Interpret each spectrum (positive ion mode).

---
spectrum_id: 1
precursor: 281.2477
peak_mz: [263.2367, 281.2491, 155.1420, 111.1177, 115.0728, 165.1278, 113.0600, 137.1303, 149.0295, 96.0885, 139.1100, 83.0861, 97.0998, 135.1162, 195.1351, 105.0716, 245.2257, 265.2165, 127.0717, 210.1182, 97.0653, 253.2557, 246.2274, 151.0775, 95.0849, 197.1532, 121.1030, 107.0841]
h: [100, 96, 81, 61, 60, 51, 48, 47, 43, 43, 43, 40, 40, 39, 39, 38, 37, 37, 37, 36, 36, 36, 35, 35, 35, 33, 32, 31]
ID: A weak lead: FA 18:2, C18H32O2, [M+H]+. tR 5.9 min.

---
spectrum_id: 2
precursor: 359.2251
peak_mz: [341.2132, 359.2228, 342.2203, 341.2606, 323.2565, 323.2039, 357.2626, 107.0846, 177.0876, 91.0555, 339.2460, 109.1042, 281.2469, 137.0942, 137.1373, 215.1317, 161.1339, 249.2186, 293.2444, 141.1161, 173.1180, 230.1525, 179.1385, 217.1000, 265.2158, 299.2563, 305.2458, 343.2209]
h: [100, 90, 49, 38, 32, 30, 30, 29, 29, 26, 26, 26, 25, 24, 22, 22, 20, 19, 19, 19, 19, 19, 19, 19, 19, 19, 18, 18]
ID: Neutral losses: H2O to 341.2132, 2 H2O to 323.2039. Fragments with one fitting formula: 173.1180 C9H17O3+. tR 6.0 min.

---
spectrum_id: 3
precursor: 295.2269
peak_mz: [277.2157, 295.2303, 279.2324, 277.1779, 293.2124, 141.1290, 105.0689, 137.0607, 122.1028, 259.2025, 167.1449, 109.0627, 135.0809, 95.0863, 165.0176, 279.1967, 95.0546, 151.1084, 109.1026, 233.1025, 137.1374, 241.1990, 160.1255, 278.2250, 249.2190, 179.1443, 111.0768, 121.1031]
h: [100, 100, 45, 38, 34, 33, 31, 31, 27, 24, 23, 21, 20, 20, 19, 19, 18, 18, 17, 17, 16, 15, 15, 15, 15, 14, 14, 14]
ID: Neutral losses: H2O to 277.2157. Fragments with one fitting formula: 137.0607 C8H9O2+, 135.0809 C9H11O+, 95.0863 C7H11+. tR 5.8 min.

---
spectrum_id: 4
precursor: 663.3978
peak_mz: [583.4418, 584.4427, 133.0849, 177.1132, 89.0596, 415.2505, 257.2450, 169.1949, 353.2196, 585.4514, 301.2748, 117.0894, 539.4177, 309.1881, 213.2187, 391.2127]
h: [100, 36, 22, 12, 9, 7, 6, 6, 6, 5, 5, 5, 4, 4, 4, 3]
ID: Best ion formula, uncertain: C30H63O13S+. This scan alone may not settle the call. tR 5.9 min.
Ranked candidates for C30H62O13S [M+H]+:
- 0.28 CCCCCCCCCCCCOCCOCCOCCOCCOCCOCCOCCOCCOCCOS(=O)(=O)O
- 0.72 none of these
Assigned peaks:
- m/z 89.0596 C4H9O2+
- m/z 169.1949 C12H25+
- m/z 177.1132 C8H17O4+
- m/z 301.2748 C18H37O3+
- m/z 539.4177 C28H59O9+
- m/z 583.4418 C30H63O10+

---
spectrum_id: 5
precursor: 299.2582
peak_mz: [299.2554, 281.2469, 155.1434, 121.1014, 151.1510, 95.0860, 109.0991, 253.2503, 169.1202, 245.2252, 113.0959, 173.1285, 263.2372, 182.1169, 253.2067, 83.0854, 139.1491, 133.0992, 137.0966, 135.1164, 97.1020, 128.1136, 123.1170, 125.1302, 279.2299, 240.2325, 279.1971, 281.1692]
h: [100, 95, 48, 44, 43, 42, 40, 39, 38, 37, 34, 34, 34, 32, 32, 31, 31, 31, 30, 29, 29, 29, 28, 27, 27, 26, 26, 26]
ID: Neutral losses: H2O to 281.2469, 2 H2O to 263.2372, 3 H2O to 245.2252. Tentative formulas, best first: C18H35O3+ (score 0.91, explains 57%). Under C18H35O3+: main product ions: 281.2469 C18H33O2+, 263.2372 C18H31O+, 245.2252 C18H29+, 155.1434 C10H19O+, 139.1491 C10H19+, 137.0966 C9H13O+, 135.1164 C10H15+, 123.1170 C9H15+, 121.1014 C9H13+, 113.0959 C7H13O+, 97.1020 C7H13+, 95.0860 C7H11+, 83.0854 C6H11+. tR 5.8 min.

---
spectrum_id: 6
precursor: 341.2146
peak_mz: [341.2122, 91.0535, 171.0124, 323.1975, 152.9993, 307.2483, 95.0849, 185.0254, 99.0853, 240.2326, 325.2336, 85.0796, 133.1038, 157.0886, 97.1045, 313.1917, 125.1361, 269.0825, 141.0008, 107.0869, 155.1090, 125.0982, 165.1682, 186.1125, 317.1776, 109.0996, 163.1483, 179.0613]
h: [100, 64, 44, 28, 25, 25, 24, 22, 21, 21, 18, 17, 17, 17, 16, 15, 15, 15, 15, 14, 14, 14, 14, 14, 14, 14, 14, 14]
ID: Fragments with one fitting formula: 163.1483 C12H19+, 95.0849 C7H11+, 91.0535 C7H7+. Often a marker: 91.0535 (benzyl or tropylium); isomers are possible. tR 6.0 min.

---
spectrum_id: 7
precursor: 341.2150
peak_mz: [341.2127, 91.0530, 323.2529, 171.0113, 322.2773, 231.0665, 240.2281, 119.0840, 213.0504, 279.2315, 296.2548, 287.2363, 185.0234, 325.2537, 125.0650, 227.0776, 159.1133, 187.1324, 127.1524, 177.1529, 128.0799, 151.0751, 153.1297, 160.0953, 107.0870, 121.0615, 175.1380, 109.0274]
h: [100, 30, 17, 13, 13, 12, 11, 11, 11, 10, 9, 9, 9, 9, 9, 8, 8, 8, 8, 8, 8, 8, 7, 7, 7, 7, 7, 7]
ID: Unassigned. tR 6.0 min.

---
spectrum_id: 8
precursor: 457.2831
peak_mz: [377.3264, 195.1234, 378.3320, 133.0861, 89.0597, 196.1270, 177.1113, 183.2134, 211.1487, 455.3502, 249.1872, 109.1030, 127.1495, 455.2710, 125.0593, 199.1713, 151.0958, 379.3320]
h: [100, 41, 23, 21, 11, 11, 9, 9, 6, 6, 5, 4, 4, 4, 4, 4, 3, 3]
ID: [M+H]+ of C21H44O8S; a weak lead is CCCCCCCCCCCCCOCCOCCOCCOCCOS(=O)(=O)O or something close to it. Class: Organic sulfuric acids and derivatives. tR 6.0 min.
Ranked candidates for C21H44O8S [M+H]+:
- 0.60 CCCCCCCCCCCCCOCCOCCOCCOCCOS(=O)(=O)O
- 0.40 none of these
Assigned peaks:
- m/z 89.0597 C4H9O2+
- m/z 133.0861 C6H13O3+
- m/z 177.1113 C8H17O4+
- m/z 195.1234 C8H19O5+
- m/z 211.1487 C16H19+
- m/z 249.1872 C13H29O2S+
- m/z 377.3264 C21H45O5+

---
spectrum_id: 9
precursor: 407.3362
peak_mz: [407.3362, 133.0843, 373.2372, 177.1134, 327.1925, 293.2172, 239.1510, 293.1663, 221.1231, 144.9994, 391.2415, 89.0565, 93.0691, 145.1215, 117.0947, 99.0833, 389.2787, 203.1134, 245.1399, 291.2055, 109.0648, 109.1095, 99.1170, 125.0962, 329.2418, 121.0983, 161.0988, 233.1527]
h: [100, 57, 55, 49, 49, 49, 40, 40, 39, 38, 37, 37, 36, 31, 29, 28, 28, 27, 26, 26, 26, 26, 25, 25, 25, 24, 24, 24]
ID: Best ion formula, uncertain: C22H47O6+. This scan alone may not settle the call. Much of the strong signal is not assigned to this ion. tR 5.8 min.

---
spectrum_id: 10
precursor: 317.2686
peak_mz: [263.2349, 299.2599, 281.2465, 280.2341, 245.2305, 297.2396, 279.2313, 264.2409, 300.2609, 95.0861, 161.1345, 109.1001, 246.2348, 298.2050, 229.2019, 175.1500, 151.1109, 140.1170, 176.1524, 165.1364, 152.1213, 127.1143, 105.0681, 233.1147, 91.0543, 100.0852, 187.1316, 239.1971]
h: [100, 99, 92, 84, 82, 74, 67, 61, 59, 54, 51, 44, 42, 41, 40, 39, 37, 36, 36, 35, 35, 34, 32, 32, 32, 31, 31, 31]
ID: Ion formula C18H37O4+; adduct and structure open. Much of the strong signal is not assigned to this ion. tR 5.8 min.

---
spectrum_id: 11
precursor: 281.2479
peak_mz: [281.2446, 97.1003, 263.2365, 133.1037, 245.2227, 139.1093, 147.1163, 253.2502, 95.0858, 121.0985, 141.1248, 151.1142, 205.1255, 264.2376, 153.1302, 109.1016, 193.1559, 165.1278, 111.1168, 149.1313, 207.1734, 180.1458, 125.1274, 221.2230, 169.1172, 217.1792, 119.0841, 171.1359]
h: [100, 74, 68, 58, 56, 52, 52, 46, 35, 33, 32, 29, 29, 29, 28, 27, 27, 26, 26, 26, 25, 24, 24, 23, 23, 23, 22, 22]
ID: Neutral losses: H2O to 263.2365. Fragments with one fitting formula: 165.1278 C11H17O+, 111.1168 C8H15+, 109.1016 C8H13+, 97.1003 C7H13+, 95.0858 C7H11+. tR 5.8 min.

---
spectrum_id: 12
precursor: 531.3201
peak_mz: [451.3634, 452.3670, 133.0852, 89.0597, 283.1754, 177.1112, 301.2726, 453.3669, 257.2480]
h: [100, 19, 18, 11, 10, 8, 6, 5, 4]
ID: [M+H]+ of C24H50O10S; a weak lead is CCCCCCCCCCCCOCCOCCOCCOCCOCCOCCOS(=O)(=O)O or something close to it. Class: Organic sulfuric acids and derivatives. tR 5.9 min.
Ranked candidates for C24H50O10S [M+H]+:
- 0.65 CCCCCCCCCCCCOCCOCCOCCOCCOCCOCCOS(=O)(=O)O
- 0.35 none of these
Assigned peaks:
- m/z 89.0597 C4H9O2+
- m/z 133.0852 C6H13O3+
- m/z 177.1112 C8H17O4+
- m/z 257.2480 C16H33O2+
- m/z 283.1754 C12H27O7+
- m/z 301.2726 C18H37O3+
- m/z 451.3634 C24H51O7+

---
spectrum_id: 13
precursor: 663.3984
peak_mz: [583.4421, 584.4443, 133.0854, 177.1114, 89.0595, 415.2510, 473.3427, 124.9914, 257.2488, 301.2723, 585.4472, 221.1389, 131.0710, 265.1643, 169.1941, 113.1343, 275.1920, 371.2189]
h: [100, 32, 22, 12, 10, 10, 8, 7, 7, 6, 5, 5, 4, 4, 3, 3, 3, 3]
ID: Ion C30H63O13S+, likely [M+H]+ of C30H62O13S; structure open. Class: Organic sulfuric acids and derivatives. tR 5.9 min.
Ranked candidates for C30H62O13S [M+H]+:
- 0.44 CCCCCCCCCCCCOCCOCCOCCOCCOCCOCCOCCOCCOCCOS(=O)(=O)O
- 0.56 none of these
Assigned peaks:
- m/z 89.0595 C4H9O2+
- m/z 131.0710 C6H11O3+
- m/z 133.0854 C6H13O3+
- m/z 177.1114 C8H17O4+
- m/z 221.1389 C10H21O5+
- m/z 257.2488 C16H33O2+
- m/z 265.1643 C12H25O6+
- m/z 301.2723 C18H37O3+
- m/z 583.4421 C30H63O10+

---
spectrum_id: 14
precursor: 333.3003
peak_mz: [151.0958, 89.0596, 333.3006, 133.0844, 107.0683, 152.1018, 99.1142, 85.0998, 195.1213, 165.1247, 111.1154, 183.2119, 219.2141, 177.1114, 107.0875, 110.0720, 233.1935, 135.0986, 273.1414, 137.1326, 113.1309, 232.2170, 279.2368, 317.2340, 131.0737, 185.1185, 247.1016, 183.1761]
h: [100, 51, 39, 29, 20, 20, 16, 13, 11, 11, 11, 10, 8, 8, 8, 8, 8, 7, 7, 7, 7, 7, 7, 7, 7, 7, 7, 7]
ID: Ion C19H41O4+, likely [M+H]+ of C19H40O4; structure open. Class: Organooxygen compounds. tR 6.0 min.
Ranked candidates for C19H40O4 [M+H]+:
- 0.38 2-[2-(2-tridecoxyethoxy)ethoxy]ethanol, CCCCCCCCCCCCCOCCOCCOCCO
- 0.05 2-[2-(2-tridecan-5-yloxyethoxy)ethoxy]ethanol, CCCCCCCCC(CCCC)OCCOCCOCCO
- 0.04 1-[2-[2-(2-hexoxyethoxy)ethoxy]ethoxy]heptane, CCCCCCCOCCOCCOCCOCCCCCC
- 0.04 2-[2-[2-(2-pentyloctoxy)ethoxy]ethoxy]ethanol, CCCCCCC(CCCCC)COCCOCCOCCO
- 0.03 2-[2-(2-tridecan-6-yloxyethoxy)ethoxy]ethanol, CCCCCCCC(CCCCC)OCCOCCOCCO
- 0.46 none of these
Assigned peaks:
- m/z 137.1326 C10H17+
- m/z 151.0958 C6H15O4+
- m/z 183.2119 C13H27+
- m/z 333.3006 precursor

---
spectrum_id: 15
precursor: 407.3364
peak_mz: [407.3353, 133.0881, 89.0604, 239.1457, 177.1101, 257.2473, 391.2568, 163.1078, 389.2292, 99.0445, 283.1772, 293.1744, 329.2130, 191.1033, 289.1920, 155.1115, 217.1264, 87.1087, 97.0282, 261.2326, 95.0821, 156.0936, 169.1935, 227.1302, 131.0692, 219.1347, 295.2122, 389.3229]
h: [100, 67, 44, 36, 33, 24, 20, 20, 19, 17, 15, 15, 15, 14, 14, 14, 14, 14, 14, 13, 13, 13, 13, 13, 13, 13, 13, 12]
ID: Best ion formula, uncertain: C22H47O6+. Much of the strong signal is not assigned to this ion. tR 5.8 min.

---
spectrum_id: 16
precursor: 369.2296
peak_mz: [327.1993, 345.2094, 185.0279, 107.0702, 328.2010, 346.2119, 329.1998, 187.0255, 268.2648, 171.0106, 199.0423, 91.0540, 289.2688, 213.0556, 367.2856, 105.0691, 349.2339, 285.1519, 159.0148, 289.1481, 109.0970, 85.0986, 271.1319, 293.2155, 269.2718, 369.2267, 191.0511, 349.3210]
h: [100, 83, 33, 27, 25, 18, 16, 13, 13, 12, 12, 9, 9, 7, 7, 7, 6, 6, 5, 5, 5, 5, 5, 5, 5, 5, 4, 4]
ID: Best ion formula, uncertain: C17H37O6S+. This scan alone may not settle the call. Much of the strong signal is not assigned to this ion. tR 5.8 min.

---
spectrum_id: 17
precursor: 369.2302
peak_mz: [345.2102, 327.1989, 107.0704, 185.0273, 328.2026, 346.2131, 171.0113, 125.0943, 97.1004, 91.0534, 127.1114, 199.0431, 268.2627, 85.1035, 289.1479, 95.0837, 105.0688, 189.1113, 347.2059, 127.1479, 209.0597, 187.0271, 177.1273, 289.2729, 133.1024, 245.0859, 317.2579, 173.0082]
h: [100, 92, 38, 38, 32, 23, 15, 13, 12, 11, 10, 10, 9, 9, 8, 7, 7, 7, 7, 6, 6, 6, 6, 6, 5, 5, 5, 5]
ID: Best ion formula, uncertain: C17H37O6S+. This scan alone may not settle the call. Much of the strong signal is not assigned to this ion. tR 5.8 min.

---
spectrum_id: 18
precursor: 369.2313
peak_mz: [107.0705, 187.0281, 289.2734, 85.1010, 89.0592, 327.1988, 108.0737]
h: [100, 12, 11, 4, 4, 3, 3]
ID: Ion C17H37O6S+, likely [M+H]+ of C17H36O6S; structure open. Class: Organic sulfuric acids and derivatives. tR 5.9 min.
Ranked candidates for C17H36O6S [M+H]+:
- 0.46 2-(2-tridecoxyethoxy)ethyl hydrogen sulfate, CCCCCCCCCCCCCOCCOCCOS(=O)(=O)O
- 0.12 2-(2-tridecan-2-yloxyethoxy)ethyl hydrogen sulfate, CCCCCCCCCCCC(C)OCCOCCOS(=O)(=O)O
- 0.42 none of these
Assigned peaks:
- m/z 85.1010 C6H13+
- m/z 107.0705 C4H11O3+
- m/z 187.0281 C4H11O6S+
- m/z 289.2734 C17H37O3+

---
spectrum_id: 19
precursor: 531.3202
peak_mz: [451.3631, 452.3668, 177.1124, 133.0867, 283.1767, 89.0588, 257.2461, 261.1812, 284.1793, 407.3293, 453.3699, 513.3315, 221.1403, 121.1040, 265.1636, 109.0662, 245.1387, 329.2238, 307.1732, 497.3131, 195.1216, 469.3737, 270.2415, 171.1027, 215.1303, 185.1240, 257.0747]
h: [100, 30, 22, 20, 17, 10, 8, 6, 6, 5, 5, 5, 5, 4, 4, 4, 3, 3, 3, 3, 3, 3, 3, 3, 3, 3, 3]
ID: [M+H]+ of C24H50O10S; a weak lead is CCCCCCCCCCCCOCCOCCOCCOCCOCCOCCOS(=O)(=O)O or something close to it. Class: Organic sulfuric acids and derivatives. tR 5.8 min.
Ranked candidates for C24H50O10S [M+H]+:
- 0.63 CCCCCCCCCCCCOCCOCCOCCOCCOCCOCCOS(=O)(=O)O
- 0.37 none of these
Assigned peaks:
- m/z 89.0588 C4H9O2+
- m/z 133.0867 C6H13O3+
- m/z 177.1124 C8H17O4+
- m/z 257.2461 C16H33O2+
- m/z 283.1767 C12H27O7+
- m/z 451.3631 C24H51O7+

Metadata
Listed for the study as a whole: Homo sapiens, environmental samples
Instrument: maXis
Preparation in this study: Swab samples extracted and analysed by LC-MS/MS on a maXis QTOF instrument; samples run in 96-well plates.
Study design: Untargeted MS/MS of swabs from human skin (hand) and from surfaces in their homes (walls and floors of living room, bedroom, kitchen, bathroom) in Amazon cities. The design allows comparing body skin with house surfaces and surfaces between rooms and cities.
Material: house wall surface
Study: Amazon skin and environmental samples
Accession: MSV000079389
